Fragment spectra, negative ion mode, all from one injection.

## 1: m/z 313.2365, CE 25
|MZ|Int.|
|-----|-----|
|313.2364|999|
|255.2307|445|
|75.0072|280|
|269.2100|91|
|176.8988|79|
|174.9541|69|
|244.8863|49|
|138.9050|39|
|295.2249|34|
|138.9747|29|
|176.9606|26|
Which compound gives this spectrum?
C18H33O4-; most likely C18H34O4 as [M-H]-. No structure assigned. Confidence 0.74. Retention 3.7 min.
Chance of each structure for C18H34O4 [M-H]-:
- 2-hexadecanoyloxyacetic acid, CCCCCCCCCCCCCCCC(=O)OCC(=O)O 0.13
- something else 0.87
Annotated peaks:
- 255.2307: C16H31O2- (loss of C2H2O2)
- 269.2100: C16H29O3- (loss of C2H4O)
- 295.2249: C18H31O3- (loss of H2O)
- 313.2364: precursor

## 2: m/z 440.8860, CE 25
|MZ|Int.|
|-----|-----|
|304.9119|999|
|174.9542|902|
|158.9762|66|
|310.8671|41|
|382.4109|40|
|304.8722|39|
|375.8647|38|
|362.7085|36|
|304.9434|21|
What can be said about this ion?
Likely inorganic or metal-containing ion. This scan alone may not settle the call. Confidence 0.78. Retention 3.7 min.

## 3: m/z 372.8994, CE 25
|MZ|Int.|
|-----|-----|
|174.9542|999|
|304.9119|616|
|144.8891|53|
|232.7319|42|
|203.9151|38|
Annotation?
Likely inorganic or metal-containing ion. This scan alone may not settle the call. Confidence 0.78. Retention 3.7 min.

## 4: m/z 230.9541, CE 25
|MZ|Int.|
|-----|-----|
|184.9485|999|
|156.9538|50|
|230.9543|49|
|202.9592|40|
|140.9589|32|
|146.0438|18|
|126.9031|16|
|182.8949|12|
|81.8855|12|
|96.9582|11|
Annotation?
Likely inorganic or metal-containing ion. Confidence 0.80. Retention 3.7 min.

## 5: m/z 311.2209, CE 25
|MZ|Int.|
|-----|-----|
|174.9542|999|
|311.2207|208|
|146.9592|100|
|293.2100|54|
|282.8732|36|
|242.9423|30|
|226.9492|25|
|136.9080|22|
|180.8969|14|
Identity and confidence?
Tentative composition C18H31O4-. Some main peaks are unassigned, so the spectrum may be mixed. The spectrum may be mixed. Retention 3.7 min.

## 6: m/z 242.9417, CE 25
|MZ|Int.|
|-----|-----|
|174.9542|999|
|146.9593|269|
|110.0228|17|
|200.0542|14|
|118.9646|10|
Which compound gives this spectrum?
Likely inorganic or metal-containing ion. This scan alone may not settle the call. Confidence 0.78. Retention 3.7 min.

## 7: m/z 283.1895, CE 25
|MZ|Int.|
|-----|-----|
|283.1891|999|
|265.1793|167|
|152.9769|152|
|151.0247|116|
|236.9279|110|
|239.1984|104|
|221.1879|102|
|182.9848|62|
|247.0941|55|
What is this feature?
Tentative composition C16H27O4-. This scan alone may not settle the call. Retention 3.7 min.

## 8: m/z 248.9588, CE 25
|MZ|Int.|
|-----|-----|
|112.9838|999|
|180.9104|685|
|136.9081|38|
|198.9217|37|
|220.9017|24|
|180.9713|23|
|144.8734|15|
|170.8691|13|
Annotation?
Likely inorganic or metal-containing ion. Confidence 0.80. The spectrum may be mixed. Retention 3.8 min.

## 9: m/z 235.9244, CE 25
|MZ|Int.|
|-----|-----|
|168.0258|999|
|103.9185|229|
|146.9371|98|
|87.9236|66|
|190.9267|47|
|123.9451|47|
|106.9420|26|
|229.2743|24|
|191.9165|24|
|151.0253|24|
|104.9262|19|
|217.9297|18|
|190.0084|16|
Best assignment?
Likely inorganic or metal-containing ion. Confidence 0.80. Retention 3.8 min.

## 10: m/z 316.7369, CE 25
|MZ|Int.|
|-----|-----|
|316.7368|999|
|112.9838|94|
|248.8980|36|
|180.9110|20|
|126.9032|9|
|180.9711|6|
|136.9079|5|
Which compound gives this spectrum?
Likely inorganic or metal-containing ion. Confidence 0.80. Retention 3.8 min.

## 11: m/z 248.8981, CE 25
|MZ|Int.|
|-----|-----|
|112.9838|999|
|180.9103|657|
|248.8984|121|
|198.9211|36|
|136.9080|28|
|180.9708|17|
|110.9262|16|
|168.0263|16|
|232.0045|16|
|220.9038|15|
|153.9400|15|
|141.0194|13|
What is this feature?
Likely inorganic or metal-containing ion. Confidence 0.80. The spectrum may be mixed. Retention 3.8 min.

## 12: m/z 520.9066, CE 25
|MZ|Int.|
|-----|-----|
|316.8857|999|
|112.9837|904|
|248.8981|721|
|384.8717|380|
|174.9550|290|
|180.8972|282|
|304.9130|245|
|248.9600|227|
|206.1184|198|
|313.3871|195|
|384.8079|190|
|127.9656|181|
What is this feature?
Likely inorganic or metal-containing ion. Confidence 0.80. Retention 3.8 min.

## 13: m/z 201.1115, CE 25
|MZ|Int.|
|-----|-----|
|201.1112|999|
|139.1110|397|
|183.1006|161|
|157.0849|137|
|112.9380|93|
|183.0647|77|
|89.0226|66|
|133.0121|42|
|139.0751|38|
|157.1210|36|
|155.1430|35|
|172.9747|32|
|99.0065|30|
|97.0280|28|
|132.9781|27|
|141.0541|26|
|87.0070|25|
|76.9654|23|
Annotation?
Tentative composition C10H17O4-. This scan alone may not settle the call. Confidence 0.90. Retention 3.8 min.
Annotated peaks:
- 97.0280: C5H5O2-
- 139.0751: C8H11O2- (loss of C2H6O2)
- 139.1110: C9H15O- (loss of CH2O3)
- 141.0541: C7H9O3- (loss of C3H8O)
- 157.0849: C8H13O3- (loss of C2H4O)
- 183.1006: C10H15O3- (loss of H2O)
- 201.1112: precursor

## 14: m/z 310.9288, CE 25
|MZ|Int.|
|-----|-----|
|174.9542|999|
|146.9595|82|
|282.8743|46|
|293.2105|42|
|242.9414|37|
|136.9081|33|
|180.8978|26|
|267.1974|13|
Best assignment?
Likely inorganic or metal-containing ion. Confidence 0.80. Retention 3.8 min.

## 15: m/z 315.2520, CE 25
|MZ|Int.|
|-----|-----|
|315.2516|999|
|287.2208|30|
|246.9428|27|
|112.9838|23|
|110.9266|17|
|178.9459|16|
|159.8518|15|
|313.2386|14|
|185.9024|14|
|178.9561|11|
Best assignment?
Tentative composition C18H35O4-. Retention 3.9 min.

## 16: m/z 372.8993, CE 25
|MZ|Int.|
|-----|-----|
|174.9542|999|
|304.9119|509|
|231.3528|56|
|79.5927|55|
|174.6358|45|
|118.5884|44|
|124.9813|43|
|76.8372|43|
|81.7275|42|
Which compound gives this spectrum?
Likely inorganic or metal-containing ion. This scan alone may not settle the call. Confidence 0.78. Retention 3.9 min.

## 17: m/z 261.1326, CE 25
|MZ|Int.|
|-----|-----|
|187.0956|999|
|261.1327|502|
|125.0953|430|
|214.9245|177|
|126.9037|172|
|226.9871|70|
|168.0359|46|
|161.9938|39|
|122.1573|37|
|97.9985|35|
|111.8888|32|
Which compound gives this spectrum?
Tentative composition C12H21O6-. This scan alone may not settle the call. Confidence 0.88. Retention 3.9 min.
Annotated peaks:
- 125.0953: C8H13O-
- 187.0956: C9H15O4- (loss of C3H6O2)
- 261.1327: precursor

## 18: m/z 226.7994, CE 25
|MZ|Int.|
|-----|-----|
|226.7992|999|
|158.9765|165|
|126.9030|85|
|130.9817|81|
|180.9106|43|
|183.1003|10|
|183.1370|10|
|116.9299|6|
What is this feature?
Likely inorganic or metal-containing ion. Confidence 0.80. Retention 3.9 min.

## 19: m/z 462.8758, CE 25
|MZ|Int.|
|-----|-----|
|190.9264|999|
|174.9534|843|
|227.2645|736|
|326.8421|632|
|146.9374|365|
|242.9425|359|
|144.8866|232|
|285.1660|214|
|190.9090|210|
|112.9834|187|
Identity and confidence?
Likely inorganic or metal-containing ion. Confidence 0.80. Retention 3.9 min.

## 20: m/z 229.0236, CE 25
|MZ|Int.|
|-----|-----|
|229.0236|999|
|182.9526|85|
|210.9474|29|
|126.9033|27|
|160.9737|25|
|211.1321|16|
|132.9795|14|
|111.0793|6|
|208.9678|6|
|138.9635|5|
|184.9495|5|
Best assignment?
Likely inorganic or metal-containing ion. Confidence 0.80. Retention 3.9 min.

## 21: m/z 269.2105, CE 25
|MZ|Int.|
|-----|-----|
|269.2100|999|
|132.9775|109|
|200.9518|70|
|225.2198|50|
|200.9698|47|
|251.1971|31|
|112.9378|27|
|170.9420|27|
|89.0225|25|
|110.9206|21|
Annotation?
Tentative composition C16H29O3-. This scan alone may not settle the call. Retention 3.9 min.

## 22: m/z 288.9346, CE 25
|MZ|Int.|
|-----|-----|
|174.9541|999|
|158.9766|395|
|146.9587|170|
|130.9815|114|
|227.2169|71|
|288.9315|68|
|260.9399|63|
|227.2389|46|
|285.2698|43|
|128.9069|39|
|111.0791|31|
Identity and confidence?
Likely inorganic or metal-containing ion. Confidence 0.80. Retention 4.0 min.

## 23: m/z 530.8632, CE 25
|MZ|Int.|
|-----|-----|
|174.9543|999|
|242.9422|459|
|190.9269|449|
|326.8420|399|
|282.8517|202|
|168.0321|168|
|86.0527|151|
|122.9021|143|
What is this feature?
Likely inorganic or metal-containing ion. Confidence 0.80. Retention 4.0 min.

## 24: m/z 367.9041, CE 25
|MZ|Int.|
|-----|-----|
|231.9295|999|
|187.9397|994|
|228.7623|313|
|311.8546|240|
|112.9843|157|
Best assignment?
Likely inorganic or metal-containing ion. Confidence 0.80. Retention 4.0 min.

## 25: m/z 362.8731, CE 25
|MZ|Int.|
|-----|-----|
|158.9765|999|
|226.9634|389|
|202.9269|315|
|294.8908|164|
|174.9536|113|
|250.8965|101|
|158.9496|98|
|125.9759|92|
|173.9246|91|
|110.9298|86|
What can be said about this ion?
Likely inorganic or metal-containing ion. This scan alone may not settle the call. Confidence 0.78. Retention 4.0 min.

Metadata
Species: Mus musculus
Acquired on: Thermo Q Exactive Plus Orbitrap
Preparation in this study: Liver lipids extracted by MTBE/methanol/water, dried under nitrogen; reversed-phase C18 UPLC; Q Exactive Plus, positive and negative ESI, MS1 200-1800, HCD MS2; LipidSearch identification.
Time: 16 weeks
Material: liver
Method: negative mode, reversed phase C18
Treatment: normal diet
Genotype: LBP overexpression knock-in (LBP KI/KI)
Project: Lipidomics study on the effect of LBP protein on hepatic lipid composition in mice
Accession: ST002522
